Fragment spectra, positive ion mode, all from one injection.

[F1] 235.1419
strong (>30%): 119.0469 [C8H7O+ (C5H12N2O lost)] 147.0417 [C9H7O2+ (C4H12N2 lost)]
medium (5-30%): 91.0519 [C7H7+ (C6H12N2O2 lost)]
weak (<5%): 100.9310 135.0862
Tentatively Coumaroyl putrescin, NCCCCNC(=O)C=Cc1ccc(O)cc1 (C13H18N2O2, [M+H]+). (p = 0.67). Retention time: 0.7 min.
Candidates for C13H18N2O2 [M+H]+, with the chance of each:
  0.67 Coumaroyl putrescin, NCCCCNC(=O)C=Cc1ccc(O)cc1
  0.08 N-(4-aminobutyl)-3-(3-hydroxyphenyl)prop-2-enamide, NCCCCNC(=O)C=Cc1cccc(O)c1
  0.25 not listed

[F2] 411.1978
strong (>30%): 411.1962 [C19H32NaO8+ (precursor)]
medium (5-30%): 209.0802 [C11H13O4+]
weak (<5%): 129.0981
Likely formula C19H32O8 ([M+Na]+, ion C19H32NaO8+). This scan alone may not settle the call. (p = 0.91). Retention time: 3.7 min.

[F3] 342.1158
strong (>30%): 180.0865 [C6H14NO5+ (C9H6O3 lost)] 342.1150 [C15H20NO8+ (precursor)]
medium (5-30%): 104.9622 110.0322 123.0828 135.0305 152.0751 181.0841 [C10H13O3+ (C5H7NO5 lost)] 252.0793 282.0920 [C13H16NO6+ (C2H4O2 lost)]
Likely formula C15H19NO8 ([M+H]+, ion C15H20NO8+). This scan alone may not settle the call. (p = 0.80). Retention time: 0.4 min.
Candidates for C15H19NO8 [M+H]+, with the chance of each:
  0.11 O=C(O)C(Cc1ccccc1)NCC(=O)C(O)C(O)C(O)C(=O)O
  0.09 O=C(O)C(Cc1ccccc1)NC(=O)C1OC(O)C(O)C(O)C1O (in silico)
  0.80 not listed

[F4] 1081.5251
strong (>30%): 177.0532 [C10H9O3+] 305.1003 [C16H17O6+]
medium (5-30%): 178.0574 287.0910 323.1102 485.1659
weak (<5%): 111.0435 137.0581 145.0263 231.0632 239.0903 243.0995 306.1043 324.1140 433.1492 449.1468 486.1666 631.2224
Ion formula probably C52H82NaO22+. This ion alone may not settle the call. (p = 0.71). Retention time: 5.2 min.

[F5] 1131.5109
strong (>30%): 145.0479 [C6H9O4+] 163.0585 [C6H11O5+] 325.1118 [C12H21O10+]
medium (5-30%): 85.0268 [C4H5O2+] 127.0376 [C6H7O3+] 164.0624 289.0908 [C12H17O8+] 303.2309 [C20H31O2+] 326.1151 487.1657
weak (<5%): 97.0275 146.0511 165.0615 271.0795 290.0960 304.2353 327.1161 488.1689
Ion formula probably C50H83O28+. (p = 0.58). Retention time: 4.6 min.

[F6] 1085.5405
strong (>30%): 129.0528 [C6H9O3+] 147.0634 [C6H11O4+] 239.0897 [C12H15O5+] 273.0951 [C12H17O7+] 293.1219 [C12H21O8+] 309.1164 [C12H21O9+]
medium (5-30%): 85.0269 [C4H5O2+] 111.0427 [C6H7O2+] 127.0374 [C6H7O3+] 145.0482 [C6H9O4+] 163.0587 [C6H11O5+] 255.0847 [C12H15O6+] 257.1002 [C12H17O6+] 271.2402 [C20H31+] 275.1117 [C12H19O7+] 294.1250 310.1189 325.1123 [C12H21O10+]
[M+H]+ of C50H84O25; probably Capsianoside ii, C=CC(C)(CCC=C(C)CCC=C(C)CCC=C(C)COC1OC(C)C(O)C(OC2OC(COC3OC(C)C(O)C(O)C3O)C(O)C(O)C2O)C1O)OC1OC(CO)C(O)C(O)C1OC1OC(CO)C(O)C(O)C1O or a near isomer. Class: Prenol lipids. (p = 0.75). Retention time: 4.9 min.
Candidates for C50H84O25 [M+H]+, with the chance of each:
  0.75 Capsianoside ii, C=CC(C)(CCC=C(C)CCC=C(C)CCC=C(C)COC1OC(C)C(O)C(OC2OC(COC3OC(C)C(O)C(O)C3O)C(O)C(O)C2O)C1O)OC1OC(CO)C(O)C(O)C1OC1OC(CO)C(O)C(O)C1O
  0.07 C=CC(C)(CCC=C(C)CCC=C(C)CCC=C(C)COC1OC(COC2OC(C)C(O)C(O)C2O)C(OC2OC(C)C(O)C(O)C2O)C(O)C1O)OC1OC(CO)C(O)C(O)C1OC1OC(CO)C(O)C(O)C1O
  0.18 not listed

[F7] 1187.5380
strong (>30%): 105.0166 [C3H5O4+] 127.0373 [C6H7O3+] 129.0531 [C6H9O3+] 145.0480 [C6H9O4+] 147.0636 [C6H11O4+] 213.0379 [C9H9O6+] 231.0488 [C9H11O7+] 249.0591 [C9H13O8+] 255.0850 [C12H15O6+] 271.2409 [C20H31+] 273.0954 [C12H17O7+] 309.1168 [C12H21O9+] 359.0965 [C15H19O10+] 395.1176 [C15H23O12+] 411.1128
medium (5-30%): 341.0865 [C15H17O9+] 377.1070 [C15H21O11+] 393.1021 [C15H21O12+]
Ion formula probably C53H87O29+. This ion alone may not settle the call. (p = 0.59). Retention time: 4.8 min.

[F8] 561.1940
strong (>30%): 379.0805 561.1940 [C26H34NaO12+ (precursor)]
medium (5-30%): 163.0385 [C9H7O3+] 202.0612 203.0513 295.0569 325.0696 337.0701 349.0692 355.0823 391.0806 397.0886 [C19H18NaO8+ (C7H16O4 lost)] 409.0901 427.0977 [C20H20NaO9+ (C6H14O3 lost)] 433.0959 475.1012 493.1154 529.1384
[M+Na]+ of C26H34O12; a weak lead is COc1cc(C(OC2OC(CO)C(O)C(O)C2O)C(CO)Oc2ccc(C=CCO)cc2OC)ccc1O or something close to it. (p = 0.51). Retention time: 3.6 min.

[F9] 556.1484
strong (>30%): 153.0163 [C7H5O4+] 273.0747
medium (5-30%): 147.0428 [C9H7O2+] 154.0210 274.0785
weak (<5%): 97.0292 122.0265 146.0247 171.0251 275.0790 284.0757 309.1258 325.1241 409.1758
Ion formula probably C24H30NO12S+. (p = 0.69). Retention time: 3.2 min.

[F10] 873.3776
strong (>30%): 255.2093 [C19H27+] 283.2040 [C20H27O+] 445.2558 446.2893
medium (5-30%): 121.0996 [C9H13+] 127.0367 [C6H7O3+] 145.0459 145.1003 [C11H13+] 159.1151 [C12H15+] 161.1304 [C12H17+] 173.1297 [C13H17+] 185.1321 [C14H17+] 213.1252 [C15H17O+] 227.1772 [C17H23+] 231.0470 [C9H11O7+] 284.2078 427.2483 447.2936
Ion formula probably C41H61O20+. (p = 0.54). Retention time: 4.7 min.

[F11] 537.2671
strong (>30%): 357.2025 [C20H30NaO4+ (C6H12O6 lost)] 537.2665 [C26H42NaO10+ (precursor)]
medium (5-30%): 113.0569 201.0367 203.0508 323.1439 339.1940 [C15H31O8+ (C11H11NaO2 lost)] 359.2177 423.2380 [C23H35O7+ (C3H7NaO3 lost)] 535.2700
weak (<5%): 166.9984 255.1148 267.1201 289.1335 295.1208 358.1920 375.2046 425.2356 [C19H37O10+ (C7H5Na lost)]
Ion formula probably C26H42NaO10+. (p = 0.55). Retention time: 4.5 min.

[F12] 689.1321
strong (>30%): 309.0350 689.1324 [C29H30NaO18+ (precursor)]
medium (5-30%): 287.0538 [C15H11O6+] 310.0399 317.0834 355.1656 359.0922 403.0808 525.1367 603.1303 604.1409 645.1422 [C28H30NaO16+ (CO2 lost)] 646.1416 671.1204 [C29H28NaO17+ (H2O lost)]
weak (<5%): 299.0780 341.0779 351.0517 495.0786 [C23H20NaO11+ (C6H10O7 lost)]
[M+Na]+ of C29H30O18; a weak lead is Luteolin 7-O-(2-apiosyl-6-malonyl)-glucoside, O=C(O)CC(=O)OCC1OC(Oc2cc(O)c3c(=O)cc(-c4ccc(O)c(O)c4)oc3c2)C(OC2OCC(O)(CO)C2O)C(O)C1O or something close to it. (p = 0.52). Retention time: 4.1 min.

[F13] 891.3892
strong (>30%): 255.2104 [C19H27+] 283.2037 [C20H27O+] 445.2588
medium (5-30%): 127.0371 [C6H7O3+] 145.0488 [C6H9O4+] 149.1304 [C11H17+] 159.1149 [C12H15+] 161.1306 [C12H17+] 173.1302 [C13H17+] 189.1623 [C14H21+] 231.0470 [C9H11O7+] 249.0601 [C9H13O8+] 284.2089 301.2139 [C20H29O2+] 427.2489 [C19H39O10+] 446.2595 463.2675 [C26H39O7+] 693.3121
[M+H]+ of C41H62O21; a weak lead is C=C1CC23CCC4C(C)(C(=O)OC5OC(COC(=O)CC(=O)O)C(O)C(O)C5O)CCCC4(C)C2CCC1(OC1OC(CO)C(O)C(O)C1OC1OC(CO)C(O)C(O)C1O)C3 or something close to it. (p = 0.52). Retention time: 4.7 min.
Candidates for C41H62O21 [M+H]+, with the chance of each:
  0.18 C=C1CC23CCC4C(C)(C(=O)OC5OC(COC(=O)CC(=O)O)C(O)C(O)C5O)CCCC4(C)C2CCC1(OC1OC(CO)C(O)C(O)C1OC1OC(CO)C(O)C(O)C1O)C3
  0.08 C=C1CC23CCC4C(C)(C(=O)OC5OC(CO)C(O)C(O)C5O)CCCC4(C)C2CCC1(OC1OC(CO)C(O)C(O)C1OC1OC(COC(=O)CC(=O)O)C(O)C(O)C1O)C3
  0.74 not listed

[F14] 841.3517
strong (>30%): 204.0638 [C11H10NO3+] 522.2233 684.2761 685.2792
medium (5-30%): 166.0847 [C9H12NO2+] 337.1177 357.1437 369.1431 373.1395 464.2188 490.1960 506.2282 523.2260 647.2713 652.2504 679.2966 686.2845 841.3508 [C41H53N4O15+ (precursor)]
[M+H]+ of C41H52N4O15; a weak lead is COC(=O)C1C(=O)c2c([nH]c(Cc3[nH]c(C=O)c(C)c3CCOC3OC(CO)C(O)C(O)C3O)c2C)C1c1[nH]c(CC2NC(=O)C(C(O)CO)=C2C)c(C)c1CCC(=O)O or something close to it. This scan alone may not settle the call. (p = 0.54). Retention time: 4.0 min.
Candidates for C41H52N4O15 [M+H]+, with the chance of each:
  0.54 COC(=O)C1C(=O)c2c([nH]c(Cc3[nH]c(C=O)c(C)c3CCOC3OC(CO)C(O)C(O)C3O)c2C)C1c1[nH]c(CC2NC(=O)C(C(O)CO)=C2C)c(C)c1CCC(=O)O
  0.46 not listed

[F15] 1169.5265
strong (>30%): 105.0160 [C3H5O4+] 127.0377 [C6H7O3+] 145.0473 147.0637 [C6H11O4+] 231.0483 [C9H11O7+] 249.0590 [C9H13O8+] 269.2254 [C20H29+] 293.1231 [C12H21O8+] 395.1163
medium (5-30%): 129.0538 [C6H9O3+] 213.0365 255.0845 [C12H15O6+] 341.0856 [C15H17O9+] 359.0994 377.1063 393.1006 411.1134 415.2836 [C26H39O4+]
Ion formula probably C51H86NaO28+. This ion alone may not settle the call. (p = 0.62). Retention time: 4.5 min.

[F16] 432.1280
strong (>30%): 147.0422 [C9H7O2+]
medium (5-30%): 106.0279 [C6H4NO+] 119.0478 [C8H7O+] 121.0636 [C8H9O+] 123.0413 124.0378 [C6H6NO2+] 148.0463 216.1237 250.0670 [C12H12NO5+ (C9H10O4 lost)] 268.0806 [C12H14NO6+ (C9H8O3 lost)]
weak (<5%): 81.0317 99.0416 107.0318 120.0473 149.0472 159.0623 [C7H11O4+] 209.0773 271.0602
Likely formula C21H21NO9 ([M+H]+, ion C21H22NO9+). This scan alone may not settle the call. (p = 0.82). Retention time: 3.9 min.
Candidates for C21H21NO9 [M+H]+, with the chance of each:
  0.12 O=C(C=Cc1ccc(O)cc1)OC1OC(COC(=O)c2cccnc2)C(O)C(O)C1O (in silico)
  0.03 O=C(C=Cc1ccc(O)cc1)OCC1OC(OC(=O)c2cccnc2)C(O)C(O)C1O (in silico)
  0.85 not listed

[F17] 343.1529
strong (>30%): 137.0581 [C8H9O2+] 175.0734 [C11H11O2+ (C9H12O3 lost)]
medium (5-30%): 119.0841 [C9H11+] 122.0351 129.0670 [C10H9+] 131.0470 [C9H7O+] 132.0540 138.0620 147.0789 [C10H11O+ (C10H12O4 lost)] 160.0510 163.0732 [C10H11O2+ (C10H12O3 lost)] 176.0770
weak (<5%): 103.0523 115.0519 [C9H7+] 117.0676 [C9H9+] 157.0635 186.0658 187.0743
Ion formula probably C20H23O5+. This scan alone may not settle the call. (p = 0.80). Retention time: 3.8 min.
Candidates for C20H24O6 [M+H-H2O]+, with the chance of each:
  0.20 Dihydrodehydrodiconiferyl alcohol, COc1cc(C2Oc3c(OC)cc(CCCO)cc3C2CO)ccc1O
  0.05 COc1cc(C(=CCO)Oc2ccc(CCCO)cc2OC)ccc1O
  0.75 not listed

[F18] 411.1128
strong (>30%): 85.0271 [C4H5O2+] 87.0064 [C3H3O3+] 105.0165 [C3H5O4+] 127.0372 [C6H7O3+] 145.0476 [C6H9O4+]
medium (5-30%): 69.0337 [C4H5O+] 81.0322 [C5H5O+] 97.0270 [C5H5O2+] 99.0428 [C5H7O2+] 109.0264 [C6H5O2+] 128.0407 129.0159 [C5H5O4+] 159.0272 [C6H7O5+] 171.0277 [C7H7O5+] 189.0379 [C7H9O6+] 213.0409 231.0484 [C9H11O7+ (C6H12O6 lost)] 249.0588 [C9H13O8+ (C6H10O5 lost)]
Ion formula probably C15H23O13+. (p = 0.80). Retention time: 4.9 min.
Candidates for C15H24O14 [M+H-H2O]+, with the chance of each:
  0.11 O=C(O)CC(=O)OCC1OC(OC2C(CO)OC(O)C(O)C2O)C(O)C(O)C1O (in silico)
  0.06 O=C(O)CC(=O)OCC1OC(OCC2OC(O)C(O)C(O)C2O)C(O)C(O)C1O (in silico)
  0.83 not listed

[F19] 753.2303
strong (>30%): 105.0168 [C3H5O4+] 127.0372 [C6H7O3+] 145.0479 [C6H9O4+] 231.0484 [C9H11O7+] 249.0589 [C9H13O8+]
medium (5-30%): 85.0269 [C4H5O2+] 87.0063 [C3H3O3+] 97.0269 [C5H5O2+] 109.0270 [C6H5O2+] 146.0512 159.0271 [C6H7O5+] 163.0582 [C6H11O5+] 189.0377 [C7H9O6+] 213.0376 [C9H9O6+] 232.0520 271.0811 [C12H15O7+] 393.1019 [C15H21O12+] 411.1123 [C15H23O13+]
Likely formula C27H44O24 ([M+H]+, ion C27H45O24+). Class: Organooxygen compounds. (p = 0.85). Retention time: 4.9 min.

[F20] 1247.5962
strong (>30%): 129.0527 [C6H9O3+] 147.0635 [C6H11O4+] 163.0587 [C6H11O5+] 273.0955 [C12H17O7+] 293.1221 [C12H21O8+] 309.1167 [C12H21O9+] 325.1118 [C12H21O10+]
medium (5-30%): 85.0269 [C4H5O2+] 111.0428 [C6H7O2+] 145.0475 [C6H9O4+] 237.0731 [C12H13O5+] 239.0899 [C12H15O5+] 255.0840 [C12H15O6+] 257.0995 [C12H17O6+] 271.2407 [C20H31+] 275.1118 [C12H19O7+] 310.1200 471.1711
[M+H]+ of C56H94O30; a weak lead is C=CC(C)(CCC=C(C)CCC=C(C)CCC=C(C)COC1OC(COC2OC(C)C(O)C(O)C2O)C(OC2OC(C)C(OC3OC(CO)C(O)C(O)C3O)C(O)C2O)C(O)C1O)OC1OC(CO)C(O)C(O)C1OC1OC(CO)C(O)C(O)C1O or something close to it. Class: Prenol lipids. (p = 0.52). Retention time: 4.7 min.
Candidates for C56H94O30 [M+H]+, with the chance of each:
  0.30 C=CC(C)(CCC=C(C)CCC=C(C)CCC=C(C)COC1OC(COC2OC(C)C(O)C(O)C2O)C(O)C(OC2OC(C)C(O)C(O)C2O)C1OC1OC(CO)C(O)C(O)C1O)OC1OC(CO)C(O)C(O)C1OC1OC(CO)C(O)C(O)C1O
  0.23 C=CC(C)(CCC=C(C)CCC=C(C)CCC=C(C)COC1OC(COC2OC(C)C(O)C(O)C2O)C(OC2OC(C)C(OC3OC(CO)C(O)C(O)C3O)C(O)C2O)C(O)C1O)OC1OC(CO)C(O)C(O)C1OC1OC(CO)C(O)C(O)C1O
  0.06 C=CC(C)(CCC=C(C)CCC=C(C)CCC=C(C)COC1OC(COC2OC(C)C(O)C(O)C2O)C(OC2OC(C)C(O)C(O)C2O)C(O)C1O)OC1OC(CO)C(OC2OC(CO)C(O)C(O)C2O)C(O)C1OC1OC(CO)C(O)C(O)C1O
  0.41 not listed

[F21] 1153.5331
strong (>30%): 105.0167 [C3H5O4+] 127.0370 [C6H7O3+] 145.0480 [C6H9O4+] 147.0632 [C6H11O4+] 231.0482 [C9H11O7+] 239.0899 [C12H15O5+] 249.0591 [C9H13O8+] 271.2424 293.1221 [C12H21O8+] 359.0964 [C15H19O10+] 395.1177 [C15H23O12+]
medium (5-30%): 111.0425 [C6H7O2+] 237.0744 [C12H13O5+] 255.0859 [C12H15O6+] 257.1005 [C12H17O6+] 273.0948 [C12H17O7+] 341.0839 [C15H17O9+] 411.1133
Ion formula probably C53H85O27+. Class: Prenol lipids. (p = 0.88). Retention time: 5.1 min.

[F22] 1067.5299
strong (>30%): 129.0531 [C6H9O3+] 147.0632 [C6H11O4+] 163.0590 [C6H11O5+] 239.0903 [C12H15O5+] 271.2404 [C20H31+] 273.0955 [C12H17O7+] 293.1219 [C12H21O8+] 309.1169 [C12H21O9+]
medium (5-30%): 85.0266 [C4H5O2+] 111.0423 [C6H7O2+] 127.0366 [C6H7O3+] 145.0482 [C6H9O4+] 237.0757 [C12H13O5+] 255.0854 [C12H15O6+] 257.1011 [C12H17O6+] 275.1118 [C12H19O7+] 325.1105 [C12H21O10+] 417.2989 [C26H41O4+]
[M+H-H2O]+ of C50H84O25; probably Capsianoside ii, C=CC(C)(CCC=C(C)CCC=C(C)CCC=C(C)COC1OC(C)C(O)C(OC2OC(COC3OC(C)C(O)C(O)C3O)C(O)C(O)C2O)C1O)OC1OC(CO)C(O)C(O)C1OC1OC(CO)C(O)C(O)C1O or a near isomer. Class: Prenol lipids. (p = 0.84). Retention time: 5.0 min.
Candidates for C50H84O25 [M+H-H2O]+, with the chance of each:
  0.84 Capsianoside ii, C=CC(C)(CCC=C(C)CCC=C(C)CCC=C(C)COC1OC(C)C(O)C(OC2OC(COC3OC(C)C(O)C(O)C3O)C(O)C(O)C2O)C1O)OC1OC(CO)C(O)C(O)C1OC1OC(CO)C(O)C(O)C1O
  0.16 not listed

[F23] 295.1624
strong (>30%): 119.0477 [C8H7O+ (C7H16N2O3 lost)] 147.0422 [C9H7O2+ (C6H16N2O2 lost)] 175.0370 207.0624 [C11H11O4+ (C4H12N2 lost)]
medium (5-30%): 148.0455 176.0400 208.0658
weak (<5%): 91.0551 105.0319 123.0784 132.0186 136.0509 146.0297 149.0165 179.0701 [C10H11O3+ (C5H12N2O lost)] 192.0401 235.1260 278.1368
The ion is C15H23N2O4+. (p = 0.99). Retention time: 3.0 min.

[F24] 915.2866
strong (>30%): 105.0164 [C3H5O4+] 127.0372 [C6H7O3+] 145.0479 [C6H9O4+] 163.0586 [C6H11O5+] 231.0482 [C9H11O7+] 249.0587 [C9H13O8+] 411.1128
medium (5-30%): 85.0271 [C4H5O2+] 146.0511 189.0375 [C7H9O6+] 213.0380 [C9H9O6+] 232.0518 250.0623 271.0796 [C12H15O7+] 325.1112 [C12H21O10+] 375.0923 [C15H19O11+] 393.1010 [C15H21O12+] 412.1151
Ion formula probably C33H55O29+. (p = 0.53). Retention time: 4.7 min.

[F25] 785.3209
strong (>30%): 519.2557 785.3209 [C35H54NaO18+ (precursor)]
medium (5-30%): 287.0368 289.0530 520.2595 521.2688 522.2770 537.2697 623.2660 741.3356 742.3367
weak (<5%): 245.0620 311.0784 441.1733 538.2711 699.3176 767.3096 [C35H52NaO17+ (H2O lost)] 783.3073
Likely formula C35H54O18 ([M+Na]+, ion C35H54NaO18+). Class: Prenol lipids. (p = 0.88). Retention time: 4.4 min.

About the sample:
Source given for the study: food metagenome
MS platform: maXis
Sample: material: not entered; method: C18 reverse phase UHPLC, ESI positive, Bruker maXis impact HD
Title: GFOP - Food - Beverage - Data set 1
